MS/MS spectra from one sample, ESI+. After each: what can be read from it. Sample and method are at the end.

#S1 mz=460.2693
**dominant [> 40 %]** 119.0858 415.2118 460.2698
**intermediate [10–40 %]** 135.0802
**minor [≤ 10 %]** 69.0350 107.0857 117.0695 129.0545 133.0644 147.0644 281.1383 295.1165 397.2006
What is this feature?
Ion formula probably C26H38NO6+. (p = 0.59). Elutes at 0.6 min.
Annotated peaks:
m/z 119.0858 C9H11+
m/z 135.0802 C9H11O+
m/z 281.1383 C15H21O5+
m/z 415.2118 C24H31O6+ loss of C2H7N
m/z 460.2698 precursor

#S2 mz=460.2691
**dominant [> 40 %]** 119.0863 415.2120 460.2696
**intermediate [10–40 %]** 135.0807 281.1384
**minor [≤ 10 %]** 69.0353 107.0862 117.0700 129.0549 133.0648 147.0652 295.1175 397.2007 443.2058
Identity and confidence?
Ion formula probably C26H38NO6+. (p = 0.59). Elutes at 0.7 min.
Annotated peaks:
m/z 119.0863 C9H11+
m/z 135.0807 C9H11O+
m/z 281.1384 C15H21O5+
m/z 415.2120 C24H31O6+ loss of C2H7N
m/z 460.2696 precursor

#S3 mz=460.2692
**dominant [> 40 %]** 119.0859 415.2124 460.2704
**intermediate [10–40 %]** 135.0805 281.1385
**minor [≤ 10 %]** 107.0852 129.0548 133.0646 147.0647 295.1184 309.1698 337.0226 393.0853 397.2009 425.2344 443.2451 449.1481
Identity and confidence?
Ion formula probably C26H38NO6+. (p = 0.59). Elutes at 0.9 min.
Annotated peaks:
m/z 119.0859 C9H11+
m/z 133.0646 C9H9O+
m/z 135.0805 C9H11O+
m/z 281.1385 C15H21O5+
m/z 415.2124 C24H31O6+ loss of C2H7N
m/z 460.2704 precursor

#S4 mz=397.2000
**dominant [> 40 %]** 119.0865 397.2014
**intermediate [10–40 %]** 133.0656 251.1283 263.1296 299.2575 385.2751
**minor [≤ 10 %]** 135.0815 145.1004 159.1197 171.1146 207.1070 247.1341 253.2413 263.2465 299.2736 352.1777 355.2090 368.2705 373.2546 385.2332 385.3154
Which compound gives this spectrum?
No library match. No confident formula. Low-mass fragments fit 135.0815 C9H11O+, 119.0865 C9H11+. Elutes at 1.0 min.

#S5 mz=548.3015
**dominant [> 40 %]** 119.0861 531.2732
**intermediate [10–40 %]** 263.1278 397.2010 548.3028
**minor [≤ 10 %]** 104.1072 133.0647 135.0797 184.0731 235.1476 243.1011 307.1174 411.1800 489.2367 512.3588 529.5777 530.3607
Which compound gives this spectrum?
C33H42NO6+; most likely C33H38O6 as [M+NH4]+. No structure assigned. (p = 0.90). Elutes at 2.1 min.
Annotated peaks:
m/z 119.0861 C9H11+
m/z 133.0647 C9H9O+
m/z 263.1278 C15H19O4+
m/z 307.1174 C16H19O6+
m/z 397.2010 C24H29O5+
m/z 411.1800 C24H27O6+
m/z 531.2732 C33H39O6+ loss of NH3
m/z 548.3028 precursor

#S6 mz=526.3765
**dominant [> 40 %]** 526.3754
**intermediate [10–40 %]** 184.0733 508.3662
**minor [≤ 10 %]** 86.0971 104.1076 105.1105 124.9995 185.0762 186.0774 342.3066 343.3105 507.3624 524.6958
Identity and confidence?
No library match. No confident formula. Precursor loses H2O to 508.3662. Low-mass fragments fit 104.1076 C5H14NO+. Possible markers: 104.1076 (choline). Elutes at 2.5 min.

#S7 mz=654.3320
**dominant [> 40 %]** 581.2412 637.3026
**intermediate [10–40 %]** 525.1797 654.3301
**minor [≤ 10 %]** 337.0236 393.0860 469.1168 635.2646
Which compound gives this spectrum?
Tentatively CC(C)(C)c1ccc(OP2(=O)OCC3(CO2)COP(=O)(Oc2ccc(C(C)(C)C)cc2C(C)(C)C)OC3)c(C(C)(C)C)c1 (C33H50O8P2, [M+NH4]+). (p = 0.63). Elutes at 2.8 min.
Chance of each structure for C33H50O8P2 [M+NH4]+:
CC(C)(C)c1ccc(OP2(=O)OCC3(CO2)COP(=O)(Oc2ccc(C(C)(C)C)cc2C(C)(C)C)OC3)c(C(C)(C)C)c1, p=63%
something else, p=37%
Annotated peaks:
m/z 525.1797 C25H35O8P2+
m/z 581.2412 C29H43O8P2+ loss of C4H11N
m/z 637.3026 C33H51O8P2+ loss of NH3
m/z 654.3301 precursor

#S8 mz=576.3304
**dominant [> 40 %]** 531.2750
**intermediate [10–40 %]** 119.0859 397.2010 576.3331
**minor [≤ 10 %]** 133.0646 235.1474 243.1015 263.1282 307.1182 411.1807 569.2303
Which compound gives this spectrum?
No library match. Formula candidates: C28H51NO9P+, score 0.33. Precursor loses C2H7N to 531.2750. Low-mass fragments fit 119.0859 C9H11+. Elutes at 2.8 min.

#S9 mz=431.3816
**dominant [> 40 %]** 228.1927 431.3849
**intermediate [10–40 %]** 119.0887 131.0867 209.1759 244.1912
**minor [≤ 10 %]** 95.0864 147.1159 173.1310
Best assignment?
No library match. No confident formula. Low-mass fragments fit 131.0867 C10H11+, 95.0864 C7H11+. Elutes at 3.0 min.

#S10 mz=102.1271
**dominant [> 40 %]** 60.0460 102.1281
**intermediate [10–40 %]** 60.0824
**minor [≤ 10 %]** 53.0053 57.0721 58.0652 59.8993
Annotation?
Ion formula probably C6H16N+. Elutes at 3.3 min.

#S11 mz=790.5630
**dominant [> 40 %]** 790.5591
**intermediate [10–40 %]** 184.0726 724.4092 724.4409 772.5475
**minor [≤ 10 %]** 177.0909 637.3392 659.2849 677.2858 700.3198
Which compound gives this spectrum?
Ion formula probably C42H81NO10P+. This scan alone may not settle the call. Elutes at 3.5 min.

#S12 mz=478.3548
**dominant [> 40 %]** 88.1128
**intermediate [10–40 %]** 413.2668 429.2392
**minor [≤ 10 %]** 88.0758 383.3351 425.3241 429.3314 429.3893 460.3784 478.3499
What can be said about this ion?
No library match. Formula candidates: C28H48NO5+, score 0.34. Low-mass fragments fit 88.1128 C5H14N+, 88.0758 C4H10NO+. Elutes at 3.5 min.

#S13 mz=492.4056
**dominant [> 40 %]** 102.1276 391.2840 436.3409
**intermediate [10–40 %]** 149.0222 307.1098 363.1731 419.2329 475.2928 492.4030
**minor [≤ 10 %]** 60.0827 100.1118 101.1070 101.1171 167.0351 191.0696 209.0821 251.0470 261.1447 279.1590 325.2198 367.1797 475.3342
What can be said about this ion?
Ion formula probably C30H54NO4+. The call may need more than this one scan. (p = 0.66). Elutes at 3.6 min.
Annotated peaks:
m/z 167.0351 C8H7O4+
m/z 279.1590 C16H23O4+
m/z 391.2840 C24H39O4+
m/z 436.3409 C26H46NO4+ loss of C4H8
m/z 492.4030 precursor

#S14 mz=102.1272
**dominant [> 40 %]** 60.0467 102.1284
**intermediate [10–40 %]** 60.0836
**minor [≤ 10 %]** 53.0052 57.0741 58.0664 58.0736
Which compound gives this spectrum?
Ion formula probably C6H16N+. Elutes at 3.7 min.

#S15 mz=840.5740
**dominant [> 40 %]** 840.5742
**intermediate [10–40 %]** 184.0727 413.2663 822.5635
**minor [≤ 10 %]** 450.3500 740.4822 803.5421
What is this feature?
Tentatively the lipid PC 38:5;O2 (C46H82NO10P, [M+H]+). (p = 0.61). Elutes at 4.1 min.
Annotated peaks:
m/z 184.0727 C5H15NO4P+
m/z 740.4822 C40H71NO9P+
m/z 803.5421 C46H78NO8P+•
m/z 822.5635 C46H81NO9P+ loss of H2O
m/z 840.5742 precursor

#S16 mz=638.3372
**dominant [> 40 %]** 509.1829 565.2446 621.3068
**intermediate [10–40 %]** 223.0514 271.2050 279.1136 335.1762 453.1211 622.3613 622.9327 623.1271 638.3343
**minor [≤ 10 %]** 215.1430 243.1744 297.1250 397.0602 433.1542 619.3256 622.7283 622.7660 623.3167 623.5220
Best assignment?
Ion formula probably C33H54NO7P2+. (p = 0.59). Elutes at 4.8 min.
Chance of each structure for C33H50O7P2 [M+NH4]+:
CC(C)(C)c1ccc(OP2OCC3(CO2)COP(=O)(Oc2ccc(C(C)(C)C)cc2C(C)(C)C)OC3)c(C(C)(C)C)c1, p=39%
something else, p=61%
Annotated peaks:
m/z 215.1430 C15H19O+
m/z 223.0514 C11H12O3P+
m/z 271.2050 C19H27O+
m/z 397.0602 C17H19O7P2+
m/z 433.1542 C19H31O7P2+
m/z 453.1211 C21H27O7P2+
m/z 509.1829 C25H35O7P2+
m/z 565.2446 C29H43O7P2+ loss of C4H11N
m/z 638.3343 precursor

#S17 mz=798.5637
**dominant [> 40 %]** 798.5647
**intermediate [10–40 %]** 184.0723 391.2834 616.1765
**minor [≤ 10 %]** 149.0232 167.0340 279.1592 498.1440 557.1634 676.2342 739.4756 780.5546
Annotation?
Ion formula probably C44H81NO9P+. This scan alone may not settle the call. (p = 0.73). Elutes at 5.1 min.
Annotated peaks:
m/z 149.0232 C8H5O3+
m/z 167.0340 C8H7O4+
m/z 184.0723 C5H15NO4P+
m/z 279.1592 C16H23O4+
m/z 391.2834 C24H39O4+
m/z 780.5546 C44H79NO8P+ loss of H2O
m/z 798.5647 precursor

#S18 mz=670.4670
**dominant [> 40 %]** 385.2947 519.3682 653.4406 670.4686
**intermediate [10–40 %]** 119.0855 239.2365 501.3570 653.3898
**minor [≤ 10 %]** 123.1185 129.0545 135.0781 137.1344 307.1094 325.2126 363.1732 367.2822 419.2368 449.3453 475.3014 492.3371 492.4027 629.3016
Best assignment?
Ion formula probably C40H64NO7+. (p = 0.62). Elutes at 5.2 min.
Annotated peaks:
m/z 119.0855 C9H11+
m/z 239.2365 C16H31O+
m/z 363.1732 C27H23O+
m/z 385.2947 C22H41O5+
m/z 501.3570 C31H49O5+
m/z 519.3682 C31H51O6+
m/z 653.4406 C40H61O7+ loss of NH3
m/z 670.4686 precursor

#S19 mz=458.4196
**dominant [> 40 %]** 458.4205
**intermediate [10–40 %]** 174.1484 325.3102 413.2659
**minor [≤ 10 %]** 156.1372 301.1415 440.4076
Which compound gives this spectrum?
Ion formula probably C27H56NO4+. (p = 0.60). Elutes at 5.2 min.
Annotated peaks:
m/z 174.1484 C9H20NO2+
m/z 325.3102 C21H41O2+
m/z 440.4076 C27H54NO3+ loss of H2O
m/z 458.4205 precursor

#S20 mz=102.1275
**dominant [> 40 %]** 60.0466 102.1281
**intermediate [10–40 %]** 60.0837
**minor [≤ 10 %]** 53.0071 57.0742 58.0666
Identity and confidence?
Ion formula probably C6H16N+. Elutes at 5.3 min.

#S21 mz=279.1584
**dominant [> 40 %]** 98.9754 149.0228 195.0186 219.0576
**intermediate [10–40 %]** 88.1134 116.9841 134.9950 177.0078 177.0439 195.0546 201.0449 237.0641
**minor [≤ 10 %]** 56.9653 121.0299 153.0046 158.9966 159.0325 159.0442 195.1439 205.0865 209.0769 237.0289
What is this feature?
C16H23O4+; most likely C16H22O4 as [M+H]+. No structure assigned. Much of the strong signal is not assigned to this ion. Elutes at 5.3 min.

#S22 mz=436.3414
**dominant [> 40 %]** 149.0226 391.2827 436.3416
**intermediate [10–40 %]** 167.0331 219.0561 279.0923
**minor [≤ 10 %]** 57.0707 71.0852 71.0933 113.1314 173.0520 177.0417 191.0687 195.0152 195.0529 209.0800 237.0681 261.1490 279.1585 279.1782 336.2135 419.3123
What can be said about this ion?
Ion formula probably C26H46NO4+. (p = 0.54). Elutes at 5.3 min.
Chance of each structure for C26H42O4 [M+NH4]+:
Diisononyl phthalate, CC(C)CCCCCCOC(=O)c1ccccc1C(=O)OCCCCCCC(C)C, p=19%
something else, p=81%
Annotated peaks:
m/z 149.0226 C8H5O3+
m/z 167.0331 C8H7O4+
m/z 279.1585 C16H23O4+
m/z 391.2827 C24H39O4+ loss of C2H7N
m/z 436.3416 precursor

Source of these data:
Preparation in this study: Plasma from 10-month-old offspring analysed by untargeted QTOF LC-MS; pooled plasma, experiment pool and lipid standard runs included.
Study design: Mouse dams were fed control, Mediterranean or Western high-fat diets, with or without bisphenol A, before and during pregnancy and lactation. Offspring were weaned onto control diet and their plasma was profiled by untargeted LC-MS at 10 months. The study asks whether prenatal diet affects metabolic programming.
Run type: pooled QC
Title: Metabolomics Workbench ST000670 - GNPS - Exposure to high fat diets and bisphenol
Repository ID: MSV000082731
